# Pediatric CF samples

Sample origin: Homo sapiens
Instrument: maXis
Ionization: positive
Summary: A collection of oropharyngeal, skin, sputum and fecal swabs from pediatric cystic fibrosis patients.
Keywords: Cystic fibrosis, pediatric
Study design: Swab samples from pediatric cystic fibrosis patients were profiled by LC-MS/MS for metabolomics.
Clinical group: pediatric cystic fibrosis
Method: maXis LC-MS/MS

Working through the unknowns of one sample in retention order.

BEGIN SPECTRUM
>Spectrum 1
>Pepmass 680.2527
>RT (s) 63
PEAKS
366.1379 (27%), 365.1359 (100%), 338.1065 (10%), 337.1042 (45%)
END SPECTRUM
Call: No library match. Ranked ion formulas (unconfirmed): C30H43NNaO15+ 0.16.

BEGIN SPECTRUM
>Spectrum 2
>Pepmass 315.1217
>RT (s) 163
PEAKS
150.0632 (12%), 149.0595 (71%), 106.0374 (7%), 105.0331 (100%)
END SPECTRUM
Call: [M+H]+ of C18H18O5; probably Diethylene glycol dibenzoate, O=C(OCCOCCOC(=O)c1ccccc1)c1ccccc1 or a near isomer. Confidence 0.86.
Structure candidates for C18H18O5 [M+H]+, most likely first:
  Diethylene glycol dibenzoate, O=C(OCCOCCOC(=O)c1ccccc1)c1ccccc1: 0.48
  something else: 0.52
Peaks:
  105.0331 = C7H5O+
  149.0595 = C9H9O2+

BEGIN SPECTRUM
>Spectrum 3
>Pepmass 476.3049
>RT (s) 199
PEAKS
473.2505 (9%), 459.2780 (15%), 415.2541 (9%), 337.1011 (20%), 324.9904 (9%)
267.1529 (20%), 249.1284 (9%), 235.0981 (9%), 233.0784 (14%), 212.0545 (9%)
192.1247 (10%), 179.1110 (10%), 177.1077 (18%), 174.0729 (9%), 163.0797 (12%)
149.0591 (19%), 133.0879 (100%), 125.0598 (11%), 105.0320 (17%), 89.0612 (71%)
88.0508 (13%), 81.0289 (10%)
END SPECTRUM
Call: Ion formula probably C20H46NO11+.

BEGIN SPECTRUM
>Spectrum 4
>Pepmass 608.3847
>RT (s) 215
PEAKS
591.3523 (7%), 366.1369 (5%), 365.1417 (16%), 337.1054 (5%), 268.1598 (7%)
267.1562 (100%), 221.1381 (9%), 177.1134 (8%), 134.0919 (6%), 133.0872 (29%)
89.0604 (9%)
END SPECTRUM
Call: Ion formula probably C26H58NO14+. A better scan would help confirm this. Much of the strong signal is not assigned to this ion.

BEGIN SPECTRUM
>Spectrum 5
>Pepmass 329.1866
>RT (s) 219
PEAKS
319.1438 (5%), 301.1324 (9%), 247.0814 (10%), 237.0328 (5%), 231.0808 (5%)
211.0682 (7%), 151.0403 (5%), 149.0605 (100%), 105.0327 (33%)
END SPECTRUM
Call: Ion formula probably C19H25N2O3+. A better scan would help confirm this.

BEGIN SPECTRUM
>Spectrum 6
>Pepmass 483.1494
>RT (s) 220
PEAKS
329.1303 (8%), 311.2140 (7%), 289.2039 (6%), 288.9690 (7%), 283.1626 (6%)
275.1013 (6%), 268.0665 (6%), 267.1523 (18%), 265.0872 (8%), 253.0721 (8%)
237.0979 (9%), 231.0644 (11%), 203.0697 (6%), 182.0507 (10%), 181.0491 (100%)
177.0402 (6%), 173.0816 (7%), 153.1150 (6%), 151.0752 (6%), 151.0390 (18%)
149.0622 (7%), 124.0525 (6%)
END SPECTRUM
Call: Ion formula probably C22H27O12+. This ion alone may not settle the call. Confidence 0.57.
Peaks:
  151.0390 = C8H7O3+
  151.0752 = C9H11O2+
  181.0491 = C9H9O4+
  203.0697 = C12H11O3+
  231.0644 = C13H11O4+

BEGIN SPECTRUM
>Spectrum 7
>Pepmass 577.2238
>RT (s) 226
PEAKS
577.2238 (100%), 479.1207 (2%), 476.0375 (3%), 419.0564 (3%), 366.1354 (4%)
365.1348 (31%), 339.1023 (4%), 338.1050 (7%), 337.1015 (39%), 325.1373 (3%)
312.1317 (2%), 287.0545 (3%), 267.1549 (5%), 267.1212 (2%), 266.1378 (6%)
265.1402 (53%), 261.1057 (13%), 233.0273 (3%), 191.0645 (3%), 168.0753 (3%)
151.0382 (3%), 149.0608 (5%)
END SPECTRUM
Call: Ion formula probably C27H38NaO12+. This ion alone may not settle the call. Confidence 0.62.
Peaks:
  151.0382 = C8H7O3+
  265.1402 = C13H22NaO4+
  267.1212 = C14H19O5+
  267.1549 = C13H24NaO4+
  287.0545 = C15H11O6+
  339.1023 = C14H20NaO8+
  365.1348 = C20H22NaO5+
  419.0564 = C17H16NaO11+
  577.2238 = C27H38NaO12+ precursor

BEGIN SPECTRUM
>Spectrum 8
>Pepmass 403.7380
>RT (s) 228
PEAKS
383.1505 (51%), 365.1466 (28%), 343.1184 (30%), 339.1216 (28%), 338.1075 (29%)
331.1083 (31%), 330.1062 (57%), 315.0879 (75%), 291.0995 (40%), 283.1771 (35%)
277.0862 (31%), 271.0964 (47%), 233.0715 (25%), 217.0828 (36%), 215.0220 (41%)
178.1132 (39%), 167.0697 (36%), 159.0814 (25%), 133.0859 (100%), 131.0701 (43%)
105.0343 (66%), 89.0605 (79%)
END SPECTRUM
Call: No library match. Formula: undetermined. Small ions: 133.0859 C6H13O3+, 131.0701 C6H11O3+.

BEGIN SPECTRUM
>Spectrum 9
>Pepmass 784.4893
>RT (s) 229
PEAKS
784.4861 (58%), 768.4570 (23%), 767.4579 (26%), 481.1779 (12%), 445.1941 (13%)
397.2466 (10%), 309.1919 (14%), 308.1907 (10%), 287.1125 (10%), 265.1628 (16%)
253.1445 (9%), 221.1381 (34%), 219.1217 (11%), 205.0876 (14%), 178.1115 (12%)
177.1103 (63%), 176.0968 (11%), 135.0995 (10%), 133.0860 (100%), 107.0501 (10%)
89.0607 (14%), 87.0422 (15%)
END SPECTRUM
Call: Ion formula probably C34H74NO18+. Confidence 0.74.
Peaks:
  133.0860 = C6H13O3+
  205.0876 = C15H11N+•
  219.1217 = C10H19O5+
  221.1381 = C10H21O5+
  265.1628 = C12H25O6+
  287.1125 = C13H19O7+
  309.1919 = C17H27NO4+•
  397.2466 = C21H35NO6+•
  767.4579 = C34H71O18+ (NH3 lost)
  768.4570 = C33H70NO18+ (CH4 lost)
  784.4861 = C34H74NO18+ precursor

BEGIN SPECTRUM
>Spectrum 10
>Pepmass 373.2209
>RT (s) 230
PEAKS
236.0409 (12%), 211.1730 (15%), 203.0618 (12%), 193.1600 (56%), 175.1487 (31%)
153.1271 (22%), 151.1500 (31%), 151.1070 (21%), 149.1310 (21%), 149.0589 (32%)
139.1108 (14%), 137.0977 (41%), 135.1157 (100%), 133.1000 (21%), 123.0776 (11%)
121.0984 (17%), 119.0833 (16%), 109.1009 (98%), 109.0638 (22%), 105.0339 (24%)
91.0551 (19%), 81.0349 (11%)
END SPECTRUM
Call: C19H33O7+; most likely C19H32O7 as [M+H]+. No structure assigned.

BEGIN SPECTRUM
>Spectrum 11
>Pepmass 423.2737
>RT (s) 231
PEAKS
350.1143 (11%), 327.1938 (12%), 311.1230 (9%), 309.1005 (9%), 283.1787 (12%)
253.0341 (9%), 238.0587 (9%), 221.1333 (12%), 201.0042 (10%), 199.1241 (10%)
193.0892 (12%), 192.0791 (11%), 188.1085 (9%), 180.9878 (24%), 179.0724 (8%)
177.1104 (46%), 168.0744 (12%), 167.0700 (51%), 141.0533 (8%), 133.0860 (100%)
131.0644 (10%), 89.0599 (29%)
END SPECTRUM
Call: Ion formula probably C24H39O6+. Confidence 0.57.
Peaks:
  141.0533 = C7H9O3+
  167.0700 = C9H11O3+
  327.1938 = C21H27O3+ (C3H12O3 lost)

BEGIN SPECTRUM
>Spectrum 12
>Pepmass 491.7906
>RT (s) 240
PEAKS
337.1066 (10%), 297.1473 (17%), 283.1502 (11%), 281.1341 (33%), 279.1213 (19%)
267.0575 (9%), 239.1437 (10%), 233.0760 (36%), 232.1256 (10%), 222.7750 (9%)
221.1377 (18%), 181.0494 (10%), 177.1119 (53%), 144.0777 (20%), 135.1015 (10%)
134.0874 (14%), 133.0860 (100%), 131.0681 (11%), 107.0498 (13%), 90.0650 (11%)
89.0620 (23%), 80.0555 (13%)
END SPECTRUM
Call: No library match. Formula: undetermined. Small ions: 135.1015 C6H15O3+, 133.0860 C6H13O3+.

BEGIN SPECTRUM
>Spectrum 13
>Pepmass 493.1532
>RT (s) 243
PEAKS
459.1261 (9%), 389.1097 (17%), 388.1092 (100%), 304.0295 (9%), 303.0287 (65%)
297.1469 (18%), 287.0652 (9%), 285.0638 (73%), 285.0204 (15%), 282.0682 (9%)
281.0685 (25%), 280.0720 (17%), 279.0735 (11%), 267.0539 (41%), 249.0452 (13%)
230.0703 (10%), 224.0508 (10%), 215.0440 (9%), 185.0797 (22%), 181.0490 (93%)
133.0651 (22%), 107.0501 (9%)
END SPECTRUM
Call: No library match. Formula: undetermined.

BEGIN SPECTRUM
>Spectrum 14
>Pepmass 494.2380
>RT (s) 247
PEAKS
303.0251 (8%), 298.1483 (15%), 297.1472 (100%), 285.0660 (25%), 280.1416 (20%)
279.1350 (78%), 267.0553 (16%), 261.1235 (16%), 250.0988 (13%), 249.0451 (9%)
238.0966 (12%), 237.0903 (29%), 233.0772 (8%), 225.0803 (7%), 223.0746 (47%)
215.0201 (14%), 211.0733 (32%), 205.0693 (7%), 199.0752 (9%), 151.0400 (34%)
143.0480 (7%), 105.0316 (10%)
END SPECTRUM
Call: Ion formula probably C25H36NO9+. A better scan would help confirm this.

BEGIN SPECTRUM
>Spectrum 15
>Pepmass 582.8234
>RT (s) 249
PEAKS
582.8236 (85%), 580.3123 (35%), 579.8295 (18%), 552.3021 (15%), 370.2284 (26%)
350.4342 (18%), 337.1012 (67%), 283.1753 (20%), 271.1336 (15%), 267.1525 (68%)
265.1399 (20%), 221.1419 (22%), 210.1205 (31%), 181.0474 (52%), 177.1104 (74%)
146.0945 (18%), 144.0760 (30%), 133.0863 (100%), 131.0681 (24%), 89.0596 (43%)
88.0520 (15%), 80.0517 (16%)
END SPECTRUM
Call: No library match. Formula: undetermined. Small ions: 144.0760 C5H10N3O2+, 133.0863 C6H13O3+, 89.0596 C4H9O2+.

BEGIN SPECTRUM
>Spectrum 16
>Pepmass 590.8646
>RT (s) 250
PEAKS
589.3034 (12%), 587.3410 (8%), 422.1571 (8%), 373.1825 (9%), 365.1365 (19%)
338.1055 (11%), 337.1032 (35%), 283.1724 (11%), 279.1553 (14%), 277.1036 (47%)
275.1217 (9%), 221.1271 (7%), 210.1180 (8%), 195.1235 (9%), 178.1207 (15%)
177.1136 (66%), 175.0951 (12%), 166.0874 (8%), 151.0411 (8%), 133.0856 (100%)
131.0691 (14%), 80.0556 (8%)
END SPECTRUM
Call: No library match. Formula: undetermined. Small ions: 133.0856 C6H13O3+.

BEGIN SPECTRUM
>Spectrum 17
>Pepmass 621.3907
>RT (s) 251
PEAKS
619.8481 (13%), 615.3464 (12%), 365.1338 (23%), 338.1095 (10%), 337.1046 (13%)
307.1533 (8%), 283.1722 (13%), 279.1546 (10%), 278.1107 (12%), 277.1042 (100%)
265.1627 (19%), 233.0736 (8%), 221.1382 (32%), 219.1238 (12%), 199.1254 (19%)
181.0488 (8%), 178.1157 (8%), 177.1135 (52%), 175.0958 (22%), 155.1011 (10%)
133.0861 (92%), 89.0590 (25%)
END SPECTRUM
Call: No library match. Formula: undetermined. Small ions: 133.0861 C6H13O3+, 89.0590 C4H9O2+.

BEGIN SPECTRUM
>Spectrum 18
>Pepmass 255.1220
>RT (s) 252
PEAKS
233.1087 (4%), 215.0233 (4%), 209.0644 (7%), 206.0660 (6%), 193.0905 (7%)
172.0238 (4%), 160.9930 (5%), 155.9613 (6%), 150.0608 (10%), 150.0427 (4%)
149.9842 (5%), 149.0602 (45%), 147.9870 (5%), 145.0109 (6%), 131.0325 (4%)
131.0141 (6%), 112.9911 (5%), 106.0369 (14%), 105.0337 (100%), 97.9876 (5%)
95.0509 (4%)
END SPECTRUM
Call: Tentatively 2-[2-(2-hydroxyethoxy)ethoxy]ethyl benzoate, O=C(OCCOCCOCCO)c1ccccc1 (C13H18O5, [M+H]+). A better scan would help confirm this. Confidence 0.63.
Structure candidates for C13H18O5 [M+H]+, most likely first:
  2-[2-(2-hydroxyethoxy)ethoxy]ethyl benzoate, O=C(OCCOCCOCCO)c1ccccc1: 0.63
  something else: 0.37
Peaks:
  105.0337 = C7H5O+
  149.0602 = C9H9O2+

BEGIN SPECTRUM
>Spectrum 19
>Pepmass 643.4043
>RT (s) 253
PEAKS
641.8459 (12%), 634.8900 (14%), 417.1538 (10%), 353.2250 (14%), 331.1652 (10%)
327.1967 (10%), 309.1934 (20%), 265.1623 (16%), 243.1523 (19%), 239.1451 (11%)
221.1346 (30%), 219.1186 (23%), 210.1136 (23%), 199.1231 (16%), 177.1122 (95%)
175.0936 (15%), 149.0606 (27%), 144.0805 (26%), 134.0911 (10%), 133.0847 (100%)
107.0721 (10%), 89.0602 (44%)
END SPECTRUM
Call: Ion formula probably C34H59O11+. A better scan would help confirm this.

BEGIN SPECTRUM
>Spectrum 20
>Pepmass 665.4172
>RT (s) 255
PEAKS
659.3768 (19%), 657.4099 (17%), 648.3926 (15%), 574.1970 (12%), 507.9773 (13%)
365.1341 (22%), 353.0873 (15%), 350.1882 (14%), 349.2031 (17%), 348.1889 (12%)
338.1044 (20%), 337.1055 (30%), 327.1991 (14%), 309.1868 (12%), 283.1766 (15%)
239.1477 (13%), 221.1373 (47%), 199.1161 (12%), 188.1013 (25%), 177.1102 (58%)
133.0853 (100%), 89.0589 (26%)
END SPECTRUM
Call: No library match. Formula: undetermined. Mass differences fit NH3 to 648.3926. Small ions: 89.0589 C4H9O2+.

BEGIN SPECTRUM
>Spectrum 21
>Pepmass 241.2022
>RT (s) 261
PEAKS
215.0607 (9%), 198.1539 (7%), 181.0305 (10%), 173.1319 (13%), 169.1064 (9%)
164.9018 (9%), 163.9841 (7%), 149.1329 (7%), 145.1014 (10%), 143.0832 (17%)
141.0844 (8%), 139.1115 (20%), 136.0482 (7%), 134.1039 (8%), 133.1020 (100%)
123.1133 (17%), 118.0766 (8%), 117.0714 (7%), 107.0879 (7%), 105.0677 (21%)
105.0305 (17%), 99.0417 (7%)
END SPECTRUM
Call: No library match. Formula: undetermined.

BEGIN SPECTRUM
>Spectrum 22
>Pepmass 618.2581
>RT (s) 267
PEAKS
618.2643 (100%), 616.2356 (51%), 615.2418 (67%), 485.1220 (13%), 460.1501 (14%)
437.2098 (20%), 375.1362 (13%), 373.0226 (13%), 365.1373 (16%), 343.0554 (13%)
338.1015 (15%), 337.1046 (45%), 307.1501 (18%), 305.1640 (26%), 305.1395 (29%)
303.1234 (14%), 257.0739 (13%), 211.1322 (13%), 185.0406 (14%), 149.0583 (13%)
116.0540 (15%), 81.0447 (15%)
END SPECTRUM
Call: Ion formula probably C30H42NaO12+. The selected precursor is its M+1 isotope peak.
